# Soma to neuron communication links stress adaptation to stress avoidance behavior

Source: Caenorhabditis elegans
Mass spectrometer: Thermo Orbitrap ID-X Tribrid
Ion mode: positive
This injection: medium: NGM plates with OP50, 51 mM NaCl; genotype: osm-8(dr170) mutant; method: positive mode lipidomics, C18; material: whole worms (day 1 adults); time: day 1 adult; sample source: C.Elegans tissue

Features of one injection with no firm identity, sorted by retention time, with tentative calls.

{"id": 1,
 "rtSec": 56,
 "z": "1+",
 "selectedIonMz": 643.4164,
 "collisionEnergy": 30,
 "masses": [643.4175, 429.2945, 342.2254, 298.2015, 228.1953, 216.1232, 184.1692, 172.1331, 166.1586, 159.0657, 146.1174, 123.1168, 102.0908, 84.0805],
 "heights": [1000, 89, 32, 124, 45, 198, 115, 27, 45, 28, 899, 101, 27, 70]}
Tentative composition C33H59N2O10+.
Fragment ions: 84.0805 = C5H10N+; 123.1168 = C9H15+; 146.1174 = C7H16NO2+; 166.1586 = C11H20N+; 184.1692 = C11H22NO+; 216.1232 = C10H18NO4+; 228.1953 = C13H26NO2+; 298.2015 = C16H28NO4+; 429.2945 = C22H41N2O6+; 643.4175 = precursor

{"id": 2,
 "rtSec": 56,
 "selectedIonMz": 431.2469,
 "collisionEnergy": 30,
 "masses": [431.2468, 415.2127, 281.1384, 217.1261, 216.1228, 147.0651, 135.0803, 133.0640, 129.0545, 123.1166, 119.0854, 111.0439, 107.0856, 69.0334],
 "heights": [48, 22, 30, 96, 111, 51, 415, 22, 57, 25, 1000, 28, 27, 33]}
Likely COC(=O)CCC(=O)OCCN1C(C)(C)CC(OC(=O)CCC(=O)OC)CC1(C)C (C21H35NO8, [M+H]+). The selected precursor is its M+1 isotope peak.

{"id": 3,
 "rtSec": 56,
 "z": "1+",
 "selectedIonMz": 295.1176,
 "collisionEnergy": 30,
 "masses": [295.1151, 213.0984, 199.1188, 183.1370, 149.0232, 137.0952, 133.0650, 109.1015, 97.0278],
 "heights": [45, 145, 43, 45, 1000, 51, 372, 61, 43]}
Tentative composition C15H19O6+.
Fragment ions: 97.0278 = C5H5O2+; 109.1015 = C8H13+; 133.0650 = C9H9O+; 137.0952 = C9H13O+; 149.0232 = C8H5O3+; 295.1151 = precursor

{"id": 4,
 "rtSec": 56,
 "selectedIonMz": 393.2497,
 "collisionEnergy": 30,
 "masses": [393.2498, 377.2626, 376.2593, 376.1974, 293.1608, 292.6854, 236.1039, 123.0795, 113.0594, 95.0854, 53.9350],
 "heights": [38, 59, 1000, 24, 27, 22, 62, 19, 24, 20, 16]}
Composition C20H33N4O4+; not identified further. This scan alone may not settle the call. Some main peaks are unassigned, so the spectrum may be mixed. The spectrum may be mixed.

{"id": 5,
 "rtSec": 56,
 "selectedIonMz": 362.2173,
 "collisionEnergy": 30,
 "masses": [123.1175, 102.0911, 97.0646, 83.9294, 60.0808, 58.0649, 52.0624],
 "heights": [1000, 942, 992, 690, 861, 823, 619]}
Composition C17H32NO7+; not identified further. This scan alone may not settle the call. The spectrum may be mixed.
Fragment ions: 97.0646 = C6H9O+; 123.1175 = C9H15+

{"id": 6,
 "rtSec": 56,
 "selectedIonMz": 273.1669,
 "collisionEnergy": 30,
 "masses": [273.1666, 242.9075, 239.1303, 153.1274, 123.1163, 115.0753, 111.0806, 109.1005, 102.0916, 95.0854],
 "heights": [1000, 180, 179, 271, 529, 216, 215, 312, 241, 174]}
Tentative composition C12H26NaO5+. Another ion of the same compound would help confirm this. The spectrum may be mixed.
Fragment ions: 95.0854 = C7H11+; 109.1005 = C8H13+; 111.0806 = C7H11O+; 115.0753 = C6H11O2+; 123.1163 = C9H15+; 153.1274 = C10H17O+; 273.1666 = precursor

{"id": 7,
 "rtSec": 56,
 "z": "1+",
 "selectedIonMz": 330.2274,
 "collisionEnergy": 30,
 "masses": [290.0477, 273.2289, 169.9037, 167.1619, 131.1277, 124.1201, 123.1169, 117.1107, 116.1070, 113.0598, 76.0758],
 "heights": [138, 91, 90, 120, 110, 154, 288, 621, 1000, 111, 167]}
Tentative composition C17H32NO5+.
Fragment ions: 76.0758 = C3H10NO+; 113.0598 = C6H9O2+; 116.1070 = C6H14NO+; 123.1169 = C9H15+

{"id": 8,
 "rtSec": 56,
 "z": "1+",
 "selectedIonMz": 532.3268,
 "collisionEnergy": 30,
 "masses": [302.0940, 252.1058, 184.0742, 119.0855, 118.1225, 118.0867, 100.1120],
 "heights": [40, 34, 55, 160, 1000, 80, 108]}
Tentative composition C30H46NO7+. Another ion of the same compound would help confirm this.
Fragment ions: 100.1120 = C6H14N+; 118.0867 = C5H12NO2+; 118.1225 = C6H16NO+; 119.0855 = C9H11+

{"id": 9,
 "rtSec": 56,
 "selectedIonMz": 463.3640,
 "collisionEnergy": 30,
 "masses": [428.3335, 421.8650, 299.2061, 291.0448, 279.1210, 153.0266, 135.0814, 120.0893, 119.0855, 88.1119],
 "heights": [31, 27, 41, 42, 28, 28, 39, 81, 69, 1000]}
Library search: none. Candidate ion formulas, none certain: C26H47N4O3+ (score 0.57, explains 55%). Top candidate: [M+H]+ of C26H46N4O3. Under C26H47N4O3+: peaks explained: 119.0855 C9H11+, 88.1119 C5H14N+.

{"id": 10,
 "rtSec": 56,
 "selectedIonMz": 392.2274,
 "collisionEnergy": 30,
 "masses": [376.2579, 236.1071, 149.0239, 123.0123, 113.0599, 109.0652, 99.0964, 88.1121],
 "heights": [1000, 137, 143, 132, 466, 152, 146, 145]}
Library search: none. No formula scored well. Small ions: 113.0599 C6H9O2+, 88.1121 C5H14N+.

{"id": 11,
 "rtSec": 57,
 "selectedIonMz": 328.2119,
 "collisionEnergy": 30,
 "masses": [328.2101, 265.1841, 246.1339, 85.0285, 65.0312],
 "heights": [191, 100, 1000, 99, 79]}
Tentative composition C17H30NO5+. This scan alone may not settle the call.
Fragment ions: 85.0285 = C4H5O2+; 246.1339 = C11H20NO5+ (loss of C6H10); 328.2101 = precursor

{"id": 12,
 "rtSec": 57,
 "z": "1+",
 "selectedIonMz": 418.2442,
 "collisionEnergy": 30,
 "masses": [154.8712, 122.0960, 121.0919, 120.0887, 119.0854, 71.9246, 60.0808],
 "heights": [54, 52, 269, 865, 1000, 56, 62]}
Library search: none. No formula scored well. Small ions: 119.0854 C9H11+, 60.0808 C3H10N+. The spectrum may be mixed.

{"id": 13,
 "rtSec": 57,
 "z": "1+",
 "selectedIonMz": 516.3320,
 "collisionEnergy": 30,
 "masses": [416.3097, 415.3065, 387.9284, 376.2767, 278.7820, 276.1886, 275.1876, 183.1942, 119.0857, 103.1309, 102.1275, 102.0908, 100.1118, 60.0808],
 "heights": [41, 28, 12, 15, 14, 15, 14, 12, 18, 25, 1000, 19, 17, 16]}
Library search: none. Candidate ion formulas, none certain: C30H46NO6+ (score 0.89, explains 66%). Small ions: 102.1275 C6H16N+.

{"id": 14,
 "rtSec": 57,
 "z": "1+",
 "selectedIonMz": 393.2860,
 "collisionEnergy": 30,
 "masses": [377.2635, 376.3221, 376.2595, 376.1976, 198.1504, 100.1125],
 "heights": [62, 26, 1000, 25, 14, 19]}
Tentative composition C21H37N4O3+.
Fragment ions: 376.2595 = C21H34N3O3+ (loss of NH3)

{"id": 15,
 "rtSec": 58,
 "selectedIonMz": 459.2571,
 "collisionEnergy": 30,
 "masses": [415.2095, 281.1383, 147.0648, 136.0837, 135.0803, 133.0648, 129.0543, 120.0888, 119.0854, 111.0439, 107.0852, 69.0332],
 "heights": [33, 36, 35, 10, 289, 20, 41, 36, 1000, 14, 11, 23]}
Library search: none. No formula scored well. Small ions: 135.0803 C9H11O+, 119.0854 C9H11+.

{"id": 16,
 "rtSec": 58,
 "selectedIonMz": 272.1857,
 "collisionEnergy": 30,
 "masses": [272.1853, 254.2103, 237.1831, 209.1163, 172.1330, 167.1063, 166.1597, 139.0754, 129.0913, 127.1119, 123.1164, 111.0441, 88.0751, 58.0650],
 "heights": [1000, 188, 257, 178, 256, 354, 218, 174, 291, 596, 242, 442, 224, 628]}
Tentative composition C14H26NO4+. The spectrum may be mixed.
Fragment ions: 111.0441 = C6H7O2+; 123.1164 = C9H15+; 127.1119 = C8H15O+; 129.0913 = C7H13O2+; 139.0754 = C8H11O2+; 166.1597 = C11H20N+; 167.1063 = C10H15O2+; 172.1330 = C9H18NO2+; 209.1163 = C12H17O3+ (loss of C2H9NO); 272.1853 = precursor

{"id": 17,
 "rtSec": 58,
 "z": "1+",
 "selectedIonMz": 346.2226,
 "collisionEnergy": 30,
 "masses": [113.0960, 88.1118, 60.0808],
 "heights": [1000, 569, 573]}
Tentative composition C17H32NO6+.
Fragment ions: 60.0808 = C3H10N+; 88.1118 = C5H14N+; 113.0960 = C7H13O+

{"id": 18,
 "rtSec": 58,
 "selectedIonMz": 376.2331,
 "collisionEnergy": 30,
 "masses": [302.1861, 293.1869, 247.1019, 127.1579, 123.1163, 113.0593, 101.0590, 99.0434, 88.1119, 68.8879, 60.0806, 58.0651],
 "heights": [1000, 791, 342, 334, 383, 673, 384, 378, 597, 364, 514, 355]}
Tentative composition C18H34NO7+. Another ion of the same compound would help confirm this. The spectrum may be mixed.
Fragment ions: 58.0651 = C3H8N+; 60.0806 = C3H10N+; 88.1119 = C5H14N+; 99.0434 = C5H7O2+; 101.0590 = C5H9O2+; 113.0593 = C6H9O2+; 123.1163 = C9H15+

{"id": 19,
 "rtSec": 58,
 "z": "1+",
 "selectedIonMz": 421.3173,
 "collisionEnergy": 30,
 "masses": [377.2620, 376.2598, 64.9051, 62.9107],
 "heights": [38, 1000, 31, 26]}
Tentative composition C23H41N4O3+.
Fragment ions: 376.2598 = C21H34N3O3+ (loss of C2H7N)

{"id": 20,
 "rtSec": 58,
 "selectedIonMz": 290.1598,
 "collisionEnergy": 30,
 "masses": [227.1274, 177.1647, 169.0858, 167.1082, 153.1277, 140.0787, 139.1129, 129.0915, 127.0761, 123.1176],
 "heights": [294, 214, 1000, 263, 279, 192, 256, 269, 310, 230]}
Ion C13H24NO6+, likely [M+NH4]+ of C13H20O6; structure open. This scan alone may not settle the call. The spectrum may be mixed.
Fragment ions: 127.0761 = C7H11O2+; 129.0915 = C7H13O2+; 153.1277 = C10H17O+; 169.0858 = C9H13O3+; 227.1274 = C12H19O4+ (loss of CH5NO2)

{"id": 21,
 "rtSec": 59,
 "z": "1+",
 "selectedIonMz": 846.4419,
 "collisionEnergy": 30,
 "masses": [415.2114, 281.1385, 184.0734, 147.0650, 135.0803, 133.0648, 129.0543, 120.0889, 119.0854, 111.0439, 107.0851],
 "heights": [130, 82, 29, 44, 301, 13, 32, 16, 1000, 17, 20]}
Tentative composition C48H64NO12+. Another ion of the same compound would help confirm this.
Fragment ions: 119.0854 = C9H11+; 135.0803 = C9H11O+; 147.0650 = C6H11O4+; 281.1385 = C15H21O5+; 415.2114 = C24H31O6+

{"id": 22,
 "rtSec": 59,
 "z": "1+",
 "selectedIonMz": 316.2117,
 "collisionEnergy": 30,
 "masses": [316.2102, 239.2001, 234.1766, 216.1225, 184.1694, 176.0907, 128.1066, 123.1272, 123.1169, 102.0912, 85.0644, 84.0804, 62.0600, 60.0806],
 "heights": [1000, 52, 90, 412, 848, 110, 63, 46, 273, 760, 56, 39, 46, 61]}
[M+H]+ of C16H29NO5; a weak lead is COC(=O)CCC(=O)OCCN1C(C)(C)CC(O)CC1(C)C or something close to it.
Fragment ions: 60.0806 = C3H10N+; 62.0600 = C2H8NO+; 84.0804 = C5H10N+; 85.0644 = C5H9O+; 102.0912 = C5H12NO+; 123.1169 = C9H15+; 128.1066 = C7H14NO+; 176.0907 = C7H14NO4+; 184.1694 = C11H22NO+; 216.1225 = C10H18NO4+; 239.2001 = C15H27O2+ (loss of CH3NO3); 316.2102 = precursor
Structure candidates for C16H29NO5 [M+H]+, most likely first: COC(=O)CCC(=O)OCCN1C(C)(C)CC(O)CC1(C)C 33%; C=C(CC(=O)OC)OOCCN1C(C)(C)CC(O)CC1(C)C 13%; CC1(C)CC(O)CC(C)(C)N1CCOC(=O)CCCC(=O)O (in silico) 4%; other 50%

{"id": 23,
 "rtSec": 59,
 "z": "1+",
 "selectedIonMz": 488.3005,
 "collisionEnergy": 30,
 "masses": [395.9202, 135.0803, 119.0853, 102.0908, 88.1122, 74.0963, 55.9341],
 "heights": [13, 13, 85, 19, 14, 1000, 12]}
Tentative composition C28H42NO6+. This scan alone may not settle the call.
Fragment ions: 74.0963 = C4H12N+; 119.0853 = C9H11+

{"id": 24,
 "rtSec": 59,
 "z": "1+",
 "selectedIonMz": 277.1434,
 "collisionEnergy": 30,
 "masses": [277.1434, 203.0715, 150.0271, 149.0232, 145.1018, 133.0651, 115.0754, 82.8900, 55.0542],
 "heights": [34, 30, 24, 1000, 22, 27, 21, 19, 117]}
Ion C16H21O4+, likely [M+H]+ of C16H20O4; structure open. Class: Benzene and substituted derivatives.
Fragment ions: 55.0542 = C4H7+; 149.0232 = C8H5O3+; 277.1434 = precursor
Structure candidates for C16H20O4 [M+H]+, most likely first: Phthalic acid, isobutyl 2-methylallyl ester, C=C(C)COC(=O)c1ccccc1C(=O)OCC(C)C 9%; C=C(C)COC(=O)c1ccccc1C(=O)OCCCC (in silico) 4%; other 87%

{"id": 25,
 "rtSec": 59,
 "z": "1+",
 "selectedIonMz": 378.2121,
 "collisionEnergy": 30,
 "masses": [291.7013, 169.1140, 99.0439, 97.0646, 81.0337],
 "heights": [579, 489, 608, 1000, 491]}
Ion C17H32NO8+, likely [M+NH4]+ of C17H28O8; structure open. This scan alone may not settle the call.
Fragment ions: 81.0337 = C5H5O+; 97.0646 = C6H9O+; 99.0439 = C5H7O2+
Structure candidates for C17H28O8 [M+NH4]+, most likely first: C(OCC(COCC1CO1)(COCC1CO1)COCC1CO1)C1CO1 34%; CCC(=O)OCC(COC(=O)CC)(COC(=O)CC)COC(=O)CC 5%; other 61%

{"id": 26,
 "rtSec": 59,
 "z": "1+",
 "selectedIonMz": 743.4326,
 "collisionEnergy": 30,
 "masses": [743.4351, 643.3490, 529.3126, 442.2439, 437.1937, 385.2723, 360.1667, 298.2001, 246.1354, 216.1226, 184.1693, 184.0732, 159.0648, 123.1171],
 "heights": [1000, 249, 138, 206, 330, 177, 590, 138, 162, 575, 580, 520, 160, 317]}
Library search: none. No formula scored well. Small ions: 159.0648 C7H11O4+, 123.1171 C9H15+.

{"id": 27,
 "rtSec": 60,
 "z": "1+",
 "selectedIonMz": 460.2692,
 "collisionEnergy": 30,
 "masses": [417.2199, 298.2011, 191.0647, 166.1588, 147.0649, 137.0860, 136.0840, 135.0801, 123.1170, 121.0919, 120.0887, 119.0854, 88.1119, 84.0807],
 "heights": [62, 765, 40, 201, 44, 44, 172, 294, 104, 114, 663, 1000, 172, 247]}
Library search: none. No formula scored well. Small ions: 166.1588 C11H20N+, 135.0801 C9H11O+, 123.1170 C9H15+, 119.0854 C9H11+, 88.1119 C5H14N+, 84.0807 C5H10N+. Often a marker: 84.0807 (lysine or pipecolate immonium); isomers are possible.

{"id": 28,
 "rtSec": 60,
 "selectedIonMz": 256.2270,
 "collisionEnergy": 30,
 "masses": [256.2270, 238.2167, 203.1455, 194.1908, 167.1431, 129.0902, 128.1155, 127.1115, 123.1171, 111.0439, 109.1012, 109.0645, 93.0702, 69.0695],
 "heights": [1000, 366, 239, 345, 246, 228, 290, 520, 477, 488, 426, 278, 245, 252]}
Tentative composition C15H30NO2+. The spectrum may be mixed.
Fragment ions: 69.0695 = C5H9+; 93.0702 = C7H9+; 109.0645 = C7H9O+; 109.1012 = C8H13+; 111.0439 = C6H7O2+; 123.1171 = C9H15+; 127.1115 = C8H15O+; 129.0902 = C7H13O2+; 167.1431 = C11H19O+ (loss of C4H11NO); 194.1908 = C13H24N+ (loss of C2H6O2); 238.2167 = C15H28NO+ (loss of H2O); 256.2270 = precursor

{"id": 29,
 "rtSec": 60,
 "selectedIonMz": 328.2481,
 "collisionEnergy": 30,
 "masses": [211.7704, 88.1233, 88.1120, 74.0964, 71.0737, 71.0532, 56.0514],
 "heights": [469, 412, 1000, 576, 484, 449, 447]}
Composition C18H34NO4+; not identified further. This scan alone may not settle the call. The spectrum may be mixed.
Fragment ions: 74.0964 = C4H12N+; 88.1120 = C5H14N+
